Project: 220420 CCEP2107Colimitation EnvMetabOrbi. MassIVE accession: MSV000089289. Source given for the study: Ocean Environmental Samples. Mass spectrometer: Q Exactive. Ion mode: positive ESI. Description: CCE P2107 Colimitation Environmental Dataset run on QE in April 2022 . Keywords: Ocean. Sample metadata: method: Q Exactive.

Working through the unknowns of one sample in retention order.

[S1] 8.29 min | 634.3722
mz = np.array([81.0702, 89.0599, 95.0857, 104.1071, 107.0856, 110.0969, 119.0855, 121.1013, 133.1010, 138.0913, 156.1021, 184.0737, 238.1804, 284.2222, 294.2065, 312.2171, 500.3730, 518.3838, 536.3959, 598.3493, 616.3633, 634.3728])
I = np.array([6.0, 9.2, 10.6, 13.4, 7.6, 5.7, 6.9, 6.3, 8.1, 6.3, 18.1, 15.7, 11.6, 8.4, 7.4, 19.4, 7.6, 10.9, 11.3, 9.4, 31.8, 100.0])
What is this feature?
Candidate ion formulas, none certain: C33H57KNO8+ (100% of fragment height). Mass differences fit H3PO4 to 536.3959. By mass alone: 156.1021 C8H14NO2+, 138.0913 C8H12NO+, 133.1010 C10H13+, 121.1013 C9H13+, 119.0855 C9H11+, 110.0969 C7H12N+, 107.0856 C8H11+, 104.1071 C5H14NO+, 95.0857 C7H11+, 89.0599 C4H9O2+, 81.0702 C6H9+.

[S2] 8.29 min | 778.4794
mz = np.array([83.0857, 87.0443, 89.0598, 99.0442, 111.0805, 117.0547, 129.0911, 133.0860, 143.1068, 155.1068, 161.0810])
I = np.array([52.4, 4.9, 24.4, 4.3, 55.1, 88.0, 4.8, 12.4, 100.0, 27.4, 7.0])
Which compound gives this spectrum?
By mass alone: 161.0810 C7H13O4+, 155.1068 C9H15O2+, 143.1068 C8H15O2+, 133.0860 C6H13O3+, 117.0547 C5H9O3+, 111.0805 C7H11O+, 89.0598 C4H9O2+, 83.0857 C6H11+.

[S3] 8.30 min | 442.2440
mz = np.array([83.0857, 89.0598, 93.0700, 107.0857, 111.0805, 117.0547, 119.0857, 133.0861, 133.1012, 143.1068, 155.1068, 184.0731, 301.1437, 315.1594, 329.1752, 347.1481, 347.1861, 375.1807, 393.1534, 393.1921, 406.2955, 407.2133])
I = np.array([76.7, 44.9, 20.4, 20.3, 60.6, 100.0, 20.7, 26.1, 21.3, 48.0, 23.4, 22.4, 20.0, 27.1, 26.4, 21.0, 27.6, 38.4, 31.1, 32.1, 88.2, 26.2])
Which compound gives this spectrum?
Best ion formula, uncertain: C22H36NO8+. Confidence 0.53.
Fragment ions: m/z 83.0857 C6H11+; m/z 89.0598 C4H9O2+; m/z 93.0700 C7H9+; m/z 107.0857 C8H11+; m/z 111.0805 C7H11O+; m/z 117.0547 C5H9O3+; m/z 119.0857 C9H11+; m/z 133.0861 C6H13O3+; m/z 133.1012 C10H13+; m/z 143.1068 C8H15O2+; m/z 155.1068 C9H15O2+; m/z 184.0731 C9H12O4+•; m/z 315.1594 C19H23O4+; m/z 329.1752 C20H25O4+; m/z 347.1861 C20H27O5+; m/z 375.1807 C21H27O6+; m/z 393.1921 C21H29O7+

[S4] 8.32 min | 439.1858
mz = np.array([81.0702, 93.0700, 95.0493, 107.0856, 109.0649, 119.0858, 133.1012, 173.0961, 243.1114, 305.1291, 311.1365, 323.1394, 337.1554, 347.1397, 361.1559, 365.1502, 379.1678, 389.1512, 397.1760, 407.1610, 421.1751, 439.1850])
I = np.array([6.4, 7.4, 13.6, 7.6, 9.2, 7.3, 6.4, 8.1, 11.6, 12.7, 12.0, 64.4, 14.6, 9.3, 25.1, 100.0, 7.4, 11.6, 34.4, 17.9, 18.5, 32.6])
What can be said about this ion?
C24H27N2O6+; most likely C24H26N2O6 as [M+H]+. No structure assigned. Confidence 0.89.
Fragment ions: m/z 81.0702 C6H9+; m/z 93.0700 C7H9+; m/z 95.0493 C6H7O+; m/z 107.0856 C8H11+; m/z 109.0649 C7H9O+; m/z 119.0858 C9H11+; m/z 133.1012 C10H13+; m/z 173.0961 C12H13O+; m/z 305.1291 C19H17N2O2+; m/z 311.1365 C15H21NO6+•; m/z 323.1394 C19H19N2O3+; m/z 337.1554 C20H21N2O3+; m/z 347.1397 C21H19N2O3+; m/z 361.1559 C22H21N2O3+; m/z 365.1502 C21H21N2O4+; m/z 397.1760 C22H25N2O5+; m/z 407.1610 C23H23N2O5+; m/z 421.1751 C24H25N2O5+; m/z 439.1850 C24H27N2O6+ precursor

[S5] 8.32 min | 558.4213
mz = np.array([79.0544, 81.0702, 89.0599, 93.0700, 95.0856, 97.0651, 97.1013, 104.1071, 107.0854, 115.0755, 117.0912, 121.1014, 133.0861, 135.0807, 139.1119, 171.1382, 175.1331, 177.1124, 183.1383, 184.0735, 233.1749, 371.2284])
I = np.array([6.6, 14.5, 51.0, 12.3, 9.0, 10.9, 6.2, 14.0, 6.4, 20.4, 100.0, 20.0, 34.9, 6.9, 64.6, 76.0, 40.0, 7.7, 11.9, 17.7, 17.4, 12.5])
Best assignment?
C27H60NO10+; most likely C27H56O10 as [M+NH4]+. No structure assigned. Confidence 0.87.
Fragment ions: m/z 79.0544 C6H7+; m/z 81.0702 C6H9+; m/z 89.0599 C4H9O2+; m/z 93.0700 C7H9+; m/z 95.0856 C7H11+; m/z 97.0651 C6H9O+; m/z 97.1013 C7H13+; m/z 107.0854 C8H11+; m/z 115.0755 C6H11O2+; m/z 117.0912 C6H13O2+; m/z 121.1014 C9H13+; m/z 133.0861 C6H13O3+; m/z 135.0807 C9H11O+; m/z 139.1119 C9H15O+; m/z 171.1382 C10H19O2+; m/z 175.1331 C9H19O3+; m/z 177.1124 C8H17O4+; m/z 183.1383 C11H19O2+; m/z 184.0735 C9H12O4+•; m/z 233.1749 C12H25O4+; m/z 371.2284 C16H35O9+

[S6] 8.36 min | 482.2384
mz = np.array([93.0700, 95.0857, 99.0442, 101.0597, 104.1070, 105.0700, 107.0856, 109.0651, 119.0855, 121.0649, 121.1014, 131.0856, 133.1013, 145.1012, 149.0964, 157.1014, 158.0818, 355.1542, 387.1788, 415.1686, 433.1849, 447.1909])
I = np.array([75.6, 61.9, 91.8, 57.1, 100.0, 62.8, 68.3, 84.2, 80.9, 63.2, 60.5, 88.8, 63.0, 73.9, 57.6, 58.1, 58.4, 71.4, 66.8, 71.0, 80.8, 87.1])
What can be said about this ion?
The ion is C24H36NO9+. A better scan would help confirm this. Confidence 0.97.
Fragment ions: m/z 93.0700 C7H9+; m/z 95.0857 C7H11+; m/z 99.0442 C5H7O2+; m/z 101.0597 C5H9O2+; m/z 105.0700 C8H9+; m/z 107.0856 C8H11+; m/z 109.0651 C7H9O+; m/z 119.0855 C9H11+; m/z 121.0649 C8H9O+; m/z 121.1014 C9H13+; m/z 131.0856 C10H11+; m/z 133.1013 C10H13+; m/z 145.1012 C11H13+; m/z 149.0964 C10H13O+; m/z 157.1014 C12H13+; m/z 158.0818 C7H12NO3+; m/z 355.1542 C21H23O5+; m/z 433.1849 C23H29O8+

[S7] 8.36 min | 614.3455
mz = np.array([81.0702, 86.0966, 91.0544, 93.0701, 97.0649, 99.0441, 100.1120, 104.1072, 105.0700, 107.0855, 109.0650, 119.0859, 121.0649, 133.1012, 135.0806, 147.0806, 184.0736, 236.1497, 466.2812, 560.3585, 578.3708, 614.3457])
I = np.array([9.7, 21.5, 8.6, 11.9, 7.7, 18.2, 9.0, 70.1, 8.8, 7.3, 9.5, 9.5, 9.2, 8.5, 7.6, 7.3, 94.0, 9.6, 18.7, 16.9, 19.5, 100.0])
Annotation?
Candidate ion formulas, none certain: C31H53NO9P+ (89% of fragment height). If right, neutral C31H52NO9P, [M+H]+. Under C31H53NO9P+: fragment formulas: 236.1497 C10H22NO5+, 184.0736 C5H15NO4P+, 147.0806 C10H11O+, 135.0806 C9H11O+, 133.1012 C10H13+, 121.0649 C8H9O+, 119.0859 C9H11+, 109.0650 C7H9O+, 107.0855 C8H11+, 105.0700 C8H9+, 104.1072 C5H14NO+, 100.1120 C6H14N+, 99.0441 C5H7O2+, 97.0649 C6H9O+, 93.0701 C7H9+, 91.0544 C7H7+, 86.0966 C5H12N+, 81.0702 C6H9+.

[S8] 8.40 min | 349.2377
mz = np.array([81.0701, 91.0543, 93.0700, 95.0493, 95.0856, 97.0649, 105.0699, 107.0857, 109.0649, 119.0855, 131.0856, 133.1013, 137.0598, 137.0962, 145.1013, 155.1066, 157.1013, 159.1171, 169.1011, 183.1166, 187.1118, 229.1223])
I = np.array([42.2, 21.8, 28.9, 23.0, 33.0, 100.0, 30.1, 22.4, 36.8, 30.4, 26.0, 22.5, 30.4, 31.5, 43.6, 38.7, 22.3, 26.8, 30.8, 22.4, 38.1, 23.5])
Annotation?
C21H33O4+; most likely C21H32O4 as [M+H]+. No structure assigned. Confidence 0.83.
Fragment ions: m/z 81.0701 C6H9+; m/z 91.0543 C7H7+; m/z 93.0700 C7H9+; m/z 95.0493 C6H7O+; m/z 95.0856 C7H11+; m/z 97.0649 C6H9O+; m/z 105.0699 C8H9+; m/z 107.0857 C8H11+; m/z 109.0649 C7H9O+; m/z 119.0855 C9H11+; m/z 131.0856 C10H11+; m/z 133.1013 C10H13+; m/z 137.0598 C8H9O2+; m/z 137.0962 C9H13O+; m/z 145.1013 C11H13+; m/z 155.1066 C9H15O2+; m/z 157.1013 C12H13+; m/z 159.1171 C12H15+; m/z 169.1011 C13H13+; m/z 183.1166 C14H15+; m/z 187.1118 C13H15O+

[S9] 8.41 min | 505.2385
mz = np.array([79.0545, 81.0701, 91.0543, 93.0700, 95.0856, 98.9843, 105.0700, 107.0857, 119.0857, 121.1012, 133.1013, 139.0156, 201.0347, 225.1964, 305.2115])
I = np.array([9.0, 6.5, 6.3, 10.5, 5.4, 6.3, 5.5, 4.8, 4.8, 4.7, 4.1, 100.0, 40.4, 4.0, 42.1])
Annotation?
By mass alone: 105.0700 C8H9+, 95.0856 C7H11+, 93.0700 C7H9+, 91.0543 C7H7+, 81.0701 C6H9+, 79.0545 C6H7+.

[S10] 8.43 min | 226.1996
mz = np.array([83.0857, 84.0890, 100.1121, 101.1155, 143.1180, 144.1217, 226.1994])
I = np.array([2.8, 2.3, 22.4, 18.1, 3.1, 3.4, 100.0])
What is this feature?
Dicyclohexylurea, O=C(NC1CCCCC1)NC1CCCCC1; C13H24N2O, [M+H]+. No standard was run. Likely class: Organic carbonic acids and derivatives. The selected precursor is its M+1 isotope peak. Confidence 0.91.

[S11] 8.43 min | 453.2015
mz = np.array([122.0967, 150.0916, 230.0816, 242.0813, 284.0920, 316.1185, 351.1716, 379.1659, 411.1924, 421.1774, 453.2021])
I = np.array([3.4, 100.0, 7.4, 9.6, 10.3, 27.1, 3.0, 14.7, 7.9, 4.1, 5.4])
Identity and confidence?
C25H29N2O6+; most likely C25H28N2O6 as [M+H]+. No structure assigned. Confidence 0.71.
Fragment ions: m/z 150.0916 C9H12NO+; m/z 230.0816 C13H12NO3+; m/z 242.0813 C14H12NO3+; m/z 284.0920 C16H14NO4+; m/z 316.1185 C17H18NO5+; m/z 379.1659 C22H23N2O4+; m/z 411.1924 C23H27N2O5+; m/z 421.1774 C24H25N2O5+; m/z 453.2021 C25H29N2O6+ precursor

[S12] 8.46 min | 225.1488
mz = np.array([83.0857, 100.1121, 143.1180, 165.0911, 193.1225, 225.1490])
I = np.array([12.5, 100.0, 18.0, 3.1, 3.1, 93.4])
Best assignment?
The ion is C13H21O3+. A better scan would help confirm this.

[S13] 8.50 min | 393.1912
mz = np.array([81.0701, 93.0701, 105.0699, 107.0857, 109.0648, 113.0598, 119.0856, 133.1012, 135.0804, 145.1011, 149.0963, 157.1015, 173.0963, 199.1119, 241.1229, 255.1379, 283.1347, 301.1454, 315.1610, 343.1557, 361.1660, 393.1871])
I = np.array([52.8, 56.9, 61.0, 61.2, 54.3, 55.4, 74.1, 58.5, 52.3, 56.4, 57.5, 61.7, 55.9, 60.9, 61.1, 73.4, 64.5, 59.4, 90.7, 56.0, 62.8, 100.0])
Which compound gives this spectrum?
The ion is C21H29O7+. Confidence 0.91.
Fragment ions: m/z 81.0701 C6H9+; m/z 93.0701 C7H9+; m/z 105.0699 C8H9+; m/z 107.0857 C8H11+; m/z 109.0648 C7H9O+; m/z 113.0598 C6H9O2+; m/z 119.0856 C9H11+; m/z 133.1012 C10H13+; m/z 135.0804 C9H11O+; m/z 145.1011 C11H13+; m/z 149.0963 C10H13O+; m/z 157.1015 C12H13+; m/z 173.0963 C12H13O+; m/z 199.1119 C14H15O+; m/z 241.1229 C16H17O2+; m/z 255.1379 C17H19O2+; m/z 361.1660 C20H25O6+; m/z 393.1871 C21H29O7+ precursor

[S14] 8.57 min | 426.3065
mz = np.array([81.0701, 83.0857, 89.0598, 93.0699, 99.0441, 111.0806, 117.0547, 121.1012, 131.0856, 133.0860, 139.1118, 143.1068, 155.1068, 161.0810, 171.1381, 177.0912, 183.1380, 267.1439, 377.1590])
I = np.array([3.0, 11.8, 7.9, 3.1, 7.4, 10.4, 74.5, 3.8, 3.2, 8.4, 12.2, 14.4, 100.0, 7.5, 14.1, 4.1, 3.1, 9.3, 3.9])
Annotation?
C20H44NO8+; most likely C20H40O8 as [M+NH4]+. No structure assigned. Confidence 0.89.
Fragment ions: m/z 83.0857 C6H11+; m/z 89.0598 C4H9O2+; m/z 99.0441 C5H7O2+; m/z 111.0806 C7H11O+; m/z 117.0547 C5H9O3+; m/z 133.0860 C6H13O3+; m/z 139.1118 C9H15O+; m/z 143.1068 C8H15O2+; m/z 155.1068 C9H15O2+; m/z 161.0810 C7H13O4+; m/z 171.1381 C10H19O2+; m/z 177.0912 C11H13O2+; m/z 267.1439 C11H23O7+

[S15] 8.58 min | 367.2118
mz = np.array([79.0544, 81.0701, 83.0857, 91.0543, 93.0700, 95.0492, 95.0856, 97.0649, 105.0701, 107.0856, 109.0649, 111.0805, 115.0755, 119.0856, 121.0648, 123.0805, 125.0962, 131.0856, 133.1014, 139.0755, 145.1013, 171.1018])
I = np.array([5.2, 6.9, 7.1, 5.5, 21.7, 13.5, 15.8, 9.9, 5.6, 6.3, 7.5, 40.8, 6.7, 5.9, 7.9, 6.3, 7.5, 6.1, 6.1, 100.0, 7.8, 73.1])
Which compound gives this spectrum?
C20H31O6+; most likely C20H30O6 as [M+H]+. No structure assigned. Confidence 0.87.
Fragment ions: m/z 79.0544 C6H7+; m/z 81.0701 C6H9+; m/z 83.0857 C6H11+; m/z 91.0543 C7H7+; m/z 93.0700 C7H9+; m/z 95.0492 C6H7O+; m/z 95.0856 C7H11+; m/z 97.0649 C6H9O+; m/z 105.0701 C8H9+; m/z 107.0856 C8H11+; m/z 109.0649 C7H9O+; m/z 111.0805 C7H11O+; m/z 115.0755 C6H11O2+; m/z 119.0856 C9H11+; m/z 121.0648 C8H9O+; m/z 123.0805 C8H11O+; m/z 125.0962 C8H13O+; m/z 131.0856 C10H11+; m/z 133.1014 C10H13+; m/z 139.0755 C8H11O2+; m/z 145.1013 C11H13+; m/z 171.1018 C9H15O3+

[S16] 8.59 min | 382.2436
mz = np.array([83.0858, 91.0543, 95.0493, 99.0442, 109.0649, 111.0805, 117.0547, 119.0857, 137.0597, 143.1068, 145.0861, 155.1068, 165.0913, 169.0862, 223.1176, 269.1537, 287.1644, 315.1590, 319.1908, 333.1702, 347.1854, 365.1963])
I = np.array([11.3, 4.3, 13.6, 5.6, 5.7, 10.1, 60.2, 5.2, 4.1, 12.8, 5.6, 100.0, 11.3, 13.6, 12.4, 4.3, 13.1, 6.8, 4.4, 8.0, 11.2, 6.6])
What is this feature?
C17H36NO8+; most likely C17H32O8 as [M+NH4]+. No structure assigned. Confidence 0.87.
Fragment ions: m/z 83.0858 C6H11+; m/z 91.0543 C7H7+; m/z 95.0493 C6H7O+; m/z 99.0442 C5H7O2+; m/z 109.0649 C7H9O+; m/z 111.0805 C7H11O+; m/z 117.0547 C5H9O3+; m/z 119.0857 C9H11+; m/z 137.0597 C8H9O2+; m/z 143.1068 C8H15O2+; m/z 145.0861 C7H13O3+; m/z 155.1068 C9H15O2+; m/z 165.0913 C10H13O2+; m/z 169.0862 C9H13O3+; m/z 223.1176 C9H19O6+

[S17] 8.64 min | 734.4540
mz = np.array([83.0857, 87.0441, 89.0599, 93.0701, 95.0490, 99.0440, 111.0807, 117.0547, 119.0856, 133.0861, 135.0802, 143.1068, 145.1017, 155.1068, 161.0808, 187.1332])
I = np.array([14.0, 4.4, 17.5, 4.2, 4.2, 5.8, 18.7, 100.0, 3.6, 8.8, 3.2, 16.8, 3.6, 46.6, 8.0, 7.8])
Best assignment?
Candidate ion formulas, none certain: C33H68NO16+ (100% of fragment height). If right, neutral C33H64O16, [M+NH4]+. Under C33H68NO16+: main product ions: 187.1332 C10H19O3+, 161.0808 C7H13O4+, 155.1068 C9H15O2+, 143.1068 C8H15O2+, 133.0861 C6H13O3+, 117.0547 C5H9O3+, 111.0807 C7H11O+, 99.0440 C5H7O2+, 95.0490 C6H7O+, 93.0701 C7H9+, 89.0599 C4H9O2+, 87.0441 C4H7O2+, 83.0857 C6H11+.

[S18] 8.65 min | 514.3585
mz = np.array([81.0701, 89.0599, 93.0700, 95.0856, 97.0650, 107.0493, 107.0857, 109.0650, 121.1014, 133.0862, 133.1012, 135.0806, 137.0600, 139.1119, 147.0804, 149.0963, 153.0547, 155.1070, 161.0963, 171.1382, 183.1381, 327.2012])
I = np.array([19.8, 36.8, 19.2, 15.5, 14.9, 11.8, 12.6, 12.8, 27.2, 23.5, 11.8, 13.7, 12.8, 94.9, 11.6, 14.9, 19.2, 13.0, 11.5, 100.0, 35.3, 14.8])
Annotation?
Candidate ion formulas, none certain: C24H52NO10+ (100% of fragment height). If right, neutral C24H48O10, [M+NH4]+. Under C24H52NO10+: peaks explained: 327.2012 C14H31O8+, 183.1381 C11H19O2+, 171.1382 C10H19O2+, 161.0963 C11H13O+, 155.1070 C9H15O2+, 153.0547 C8H9O3+, 149.0963 C10H13O+, 147.0804 C10H11O+, 139.1119 C9H15O+, 137.0600 C8H9O2+, 135.0806 C9H11O+, 133.1012 C10H13+, 133.0862 C6H13O3+, 121.1014 C9H13+, 109.0650 C7H9O+, 107.0857 C8H11+, 107.0493 C7H7O+, 97.0650 C6H9O+, 95.0856 C7H11+, 93.0700 C7H9+, 89.0599 C4H9O2+, 81.0701 C6H9+.

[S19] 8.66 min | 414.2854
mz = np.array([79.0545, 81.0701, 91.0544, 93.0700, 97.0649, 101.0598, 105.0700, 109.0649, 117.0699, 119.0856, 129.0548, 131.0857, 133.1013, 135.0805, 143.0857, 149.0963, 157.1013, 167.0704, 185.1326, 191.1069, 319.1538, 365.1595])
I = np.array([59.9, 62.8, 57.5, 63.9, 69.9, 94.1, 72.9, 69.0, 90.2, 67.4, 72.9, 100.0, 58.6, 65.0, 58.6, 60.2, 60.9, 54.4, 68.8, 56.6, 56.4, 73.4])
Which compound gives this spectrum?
C22H40NO6+; most likely C22H36O6 as [M+NH4]+. No structure assigned. Confidence 0.87.
Fragment ions: m/z 79.0545 C6H7+; m/z 81.0701 C6H9+; m/z 91.0544 C7H7+; m/z 93.0700 C7H9+; m/z 97.0649 C6H9O+; m/z 101.0598 C5H9O2+; m/z 105.0700 C8H9+; m/z 109.0649 C7H9O+; m/z 117.0699 C9H9+; m/z 119.0856 C9H11+; m/z 129.0548 C6H9O3+; m/z 131.0857 C10H11+; m/z 133.1013 C10H13+; m/z 135.0805 C9H11O+; m/z 143.0857 C11H11+; m/z 149.0963 C10H13O+; m/z 157.1013 C12H13+; m/z 167.0704 C9H11O3+; m/z 185.1326 C14H17+; m/z 191.1069 C12H15O2+

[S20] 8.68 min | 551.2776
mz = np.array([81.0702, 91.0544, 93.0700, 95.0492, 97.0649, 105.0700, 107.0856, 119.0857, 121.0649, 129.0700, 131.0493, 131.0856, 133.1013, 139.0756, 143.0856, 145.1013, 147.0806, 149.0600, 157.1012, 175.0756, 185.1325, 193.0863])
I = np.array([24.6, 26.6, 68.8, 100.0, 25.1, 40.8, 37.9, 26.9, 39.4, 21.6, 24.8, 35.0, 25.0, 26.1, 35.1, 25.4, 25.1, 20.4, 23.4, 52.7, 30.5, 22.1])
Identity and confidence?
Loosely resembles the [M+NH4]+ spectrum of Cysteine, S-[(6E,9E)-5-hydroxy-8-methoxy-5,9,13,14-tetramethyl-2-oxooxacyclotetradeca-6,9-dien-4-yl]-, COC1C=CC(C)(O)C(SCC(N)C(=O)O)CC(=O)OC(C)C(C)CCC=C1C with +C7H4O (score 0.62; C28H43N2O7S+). By mass alone: 157.1012 C12H13+, 145.1013 C11H13+, 143.0856 C11H11+, 139.0756 C8H11O2+, 133.1013 C10H13+, 131.0856 C10H11+, 129.0700 C10H9+, 121.0649 C8H9O+, 119.0857 C9H11+, 107.0856 C8H11+, 105.0700 C8H9+, 97.0649 C6H9O+, 95.0492 C6H7O+, 93.0700 C7H9+, 91.0544 C7H7+, 81.0702 C6H9+.

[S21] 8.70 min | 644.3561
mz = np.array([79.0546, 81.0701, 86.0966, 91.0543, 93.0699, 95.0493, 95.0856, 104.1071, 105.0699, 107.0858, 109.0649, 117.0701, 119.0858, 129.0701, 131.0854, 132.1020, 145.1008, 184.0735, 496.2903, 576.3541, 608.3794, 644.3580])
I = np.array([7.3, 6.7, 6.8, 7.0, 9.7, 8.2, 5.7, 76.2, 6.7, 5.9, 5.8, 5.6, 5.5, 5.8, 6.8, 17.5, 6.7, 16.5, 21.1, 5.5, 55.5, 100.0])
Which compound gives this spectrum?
Mass differences fit HCl to 608.3794. By mass alone: 132.1020 C6H14NO2+, 131.0854 C10H11+, 129.0701 C10H9+, 119.0858 C9H11+, 117.0701 C9H9+, 109.0649 C7H9O+, 107.0858 C8H11+, 105.0699 C8H9+, 104.1071 C5H14NO+, 95.0856 C7H11+, 95.0493 C6H7O+, 93.0699 C7H9+, 91.0543 C7H7+, 86.0966 C5H12N+, 81.0701 C6H9+, 79.0546 C6H7+.

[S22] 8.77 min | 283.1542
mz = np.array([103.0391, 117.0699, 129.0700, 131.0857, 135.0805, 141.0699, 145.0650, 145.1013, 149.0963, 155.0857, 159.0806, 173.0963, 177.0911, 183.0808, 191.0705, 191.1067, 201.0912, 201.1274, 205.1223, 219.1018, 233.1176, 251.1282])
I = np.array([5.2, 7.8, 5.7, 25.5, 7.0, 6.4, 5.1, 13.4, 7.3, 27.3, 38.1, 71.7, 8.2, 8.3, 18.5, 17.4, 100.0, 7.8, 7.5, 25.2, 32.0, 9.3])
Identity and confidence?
C15H23O5+; most likely C15H22O5 as [M+H]+. No structure assigned. Confidence 0.89.
Fragment ions: m/z 103.0391 C4H7O3+; m/z 117.0699 C9H9+; m/z 129.0700 C10H9+; m/z 131.0857 C10H11+; m/z 135.0805 C9H11O+; m/z 141.0699 C11H9+; m/z 145.0650 C10H9O+; m/z 145.1013 C11H13+; m/z 149.0963 C10H13O+; m/z 155.0857 C12H11+; m/z 173.0963 C12H13O+; m/z 177.0911 C11H13O2+; m/z 183.0808 C13H11O+; m/z 191.1067 C12H15O2+; m/z 201.0912 C13H13O2+; m/z 201.1274 C14H17O+; m/z 205.1223 C13H17O2+; m/z 219.1018 C13H15O3+; m/z 233.1176 C14H17O3+; m/z 251.1282 C14H19O4+
